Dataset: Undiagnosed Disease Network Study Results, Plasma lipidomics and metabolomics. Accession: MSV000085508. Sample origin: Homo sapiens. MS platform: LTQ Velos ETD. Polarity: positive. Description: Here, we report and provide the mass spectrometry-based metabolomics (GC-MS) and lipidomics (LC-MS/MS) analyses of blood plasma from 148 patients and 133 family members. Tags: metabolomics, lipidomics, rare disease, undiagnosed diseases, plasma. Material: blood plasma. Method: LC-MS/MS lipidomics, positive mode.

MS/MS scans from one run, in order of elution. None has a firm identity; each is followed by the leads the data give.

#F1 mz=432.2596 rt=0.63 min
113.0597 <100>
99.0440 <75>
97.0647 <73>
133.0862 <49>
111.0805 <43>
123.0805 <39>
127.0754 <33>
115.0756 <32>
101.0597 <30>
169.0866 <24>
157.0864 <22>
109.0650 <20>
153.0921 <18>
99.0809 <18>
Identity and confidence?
Ranked ion formulas (unconfirmed): C21H38NO8+ (96% of fragment height). The first would be C21H34O8 as [M+NH4]+. Under C21H38NO8+: fragments: 169.0866 C9H13O3+, 157.0864 C8H13O3+, 153.0921 C9H13O2+, 133.0862 C6H13O3+, 127.0754 C7H11O2+, 123.0805 C8H11O+, 115.0756 C6H11O2+, 113.0597 C6H9O2+, 111.0805 C7H11O+, 109.0650 C7H9O+, 101.0597 C5H9O2+, 99.0809 C6H11O+, 99.0440 C5H7O2+, 97.0647 C6H9O+. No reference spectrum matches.

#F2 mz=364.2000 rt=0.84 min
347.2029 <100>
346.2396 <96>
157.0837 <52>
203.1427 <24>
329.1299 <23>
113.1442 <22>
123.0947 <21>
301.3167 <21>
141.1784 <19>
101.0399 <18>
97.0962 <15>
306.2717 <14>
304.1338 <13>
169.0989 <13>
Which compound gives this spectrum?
No confident formula. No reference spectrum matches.

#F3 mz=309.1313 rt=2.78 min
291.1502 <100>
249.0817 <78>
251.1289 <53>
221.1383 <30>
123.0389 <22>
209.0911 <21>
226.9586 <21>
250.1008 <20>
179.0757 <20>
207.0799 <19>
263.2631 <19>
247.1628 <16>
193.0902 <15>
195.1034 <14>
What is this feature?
No confident formula. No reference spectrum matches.

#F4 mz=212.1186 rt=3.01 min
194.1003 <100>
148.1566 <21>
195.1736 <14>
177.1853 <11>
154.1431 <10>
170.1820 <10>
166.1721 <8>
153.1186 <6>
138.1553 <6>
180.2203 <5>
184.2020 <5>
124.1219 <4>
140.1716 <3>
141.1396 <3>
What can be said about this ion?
Tentative composition C13H14N3+. This scan alone may not settle the call. Much of the strong signal is not assigned to this ion.

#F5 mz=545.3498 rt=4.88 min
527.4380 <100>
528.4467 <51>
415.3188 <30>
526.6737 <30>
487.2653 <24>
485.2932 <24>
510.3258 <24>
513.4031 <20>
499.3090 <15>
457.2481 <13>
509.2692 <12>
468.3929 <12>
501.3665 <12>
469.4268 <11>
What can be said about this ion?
Losses from the precursor: C2H6O to 499.3090. No confident formula. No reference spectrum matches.

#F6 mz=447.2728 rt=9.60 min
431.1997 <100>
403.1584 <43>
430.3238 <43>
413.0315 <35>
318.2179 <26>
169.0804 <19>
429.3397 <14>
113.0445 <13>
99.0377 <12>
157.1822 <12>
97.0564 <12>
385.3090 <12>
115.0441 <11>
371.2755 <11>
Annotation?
No confident formula. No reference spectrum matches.

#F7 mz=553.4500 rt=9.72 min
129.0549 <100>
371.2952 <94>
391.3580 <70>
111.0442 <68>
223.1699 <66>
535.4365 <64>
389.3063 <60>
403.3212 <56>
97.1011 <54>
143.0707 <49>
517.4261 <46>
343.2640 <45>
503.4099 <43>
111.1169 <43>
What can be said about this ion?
Tentative composition C33H61O6+.
Assigned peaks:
- 97.1011: C7H13+
- 111.0442: C6H7O2+
- 111.1169: C8H15+
- 129.0549: C6H9O3+
- 143.0707: C7H11O3+
- 223.1699: C14H23O2+
- 391.3580: C26H47O2+
- 503.4099: C32H55O4+ (CH6O2 lost)
- 517.4261: C33H57O4+ (2 H2O lost)
- 535.4365: C33H59O5+ (H2O lost)

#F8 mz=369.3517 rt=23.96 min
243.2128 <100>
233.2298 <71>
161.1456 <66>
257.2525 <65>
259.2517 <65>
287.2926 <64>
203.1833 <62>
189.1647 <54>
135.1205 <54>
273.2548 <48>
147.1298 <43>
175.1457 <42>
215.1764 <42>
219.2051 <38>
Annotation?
Tentative composition C27H45+. This scan alone may not settle the call. Much of the strong signal is not assigned to this ion.
